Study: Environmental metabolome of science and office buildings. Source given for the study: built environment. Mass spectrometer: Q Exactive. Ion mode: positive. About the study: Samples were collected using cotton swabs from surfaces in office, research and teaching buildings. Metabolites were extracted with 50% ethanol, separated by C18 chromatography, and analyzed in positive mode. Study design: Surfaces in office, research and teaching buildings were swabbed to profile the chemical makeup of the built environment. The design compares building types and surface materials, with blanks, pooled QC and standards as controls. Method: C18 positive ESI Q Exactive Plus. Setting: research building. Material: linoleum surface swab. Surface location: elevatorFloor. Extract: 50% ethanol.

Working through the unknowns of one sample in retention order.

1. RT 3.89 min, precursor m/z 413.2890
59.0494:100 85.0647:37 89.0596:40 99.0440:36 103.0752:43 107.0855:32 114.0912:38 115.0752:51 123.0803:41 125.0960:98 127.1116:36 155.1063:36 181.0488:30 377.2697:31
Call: Low-mass fragments fit 155.1063 C9H15O2+, 127.1116 C8H15O+, 125.0960 C8H13O+, 123.0803 C8H11O+, 115.0752 C6H11O2+, 114.0912 C6H12NO+, 107.0855 C8H11+, 103.0752 C5H11O2+, 99.0440 C5H7O2+, 89.0596 C4H9O2+, 85.0647 C5H9O+, 59.0494 C3H7O+. Often a marker: 89.0596 (polyethylene glycol unit); isomers are possible. No confident formula. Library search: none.

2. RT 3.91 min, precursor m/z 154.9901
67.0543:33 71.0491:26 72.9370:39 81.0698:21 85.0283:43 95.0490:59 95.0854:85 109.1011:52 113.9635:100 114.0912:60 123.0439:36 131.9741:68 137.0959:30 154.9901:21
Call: Reads as iron adduct ion (FeC4H7N2O+). This scan alone may not settle the call. (p = 0.87)

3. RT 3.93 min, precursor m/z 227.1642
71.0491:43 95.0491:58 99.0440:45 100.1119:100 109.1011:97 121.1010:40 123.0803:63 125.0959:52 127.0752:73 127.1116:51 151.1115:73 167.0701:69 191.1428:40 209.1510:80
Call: Neutral losses: 2 H2O to 191.1428. Low-mass fragments fit 151.1115 C10H15O+, 127.1116 C8H15O+, 127.0752 C7H11O2+, 125.0959 C8H13O+, 123.0803 C8H11O+, 121.1010 C9H13+, 109.1011 C8H13+, 99.0440 C5H7O2+, 95.0491 C6H7O+, 71.0491 C4H7O+. No confident formula. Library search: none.
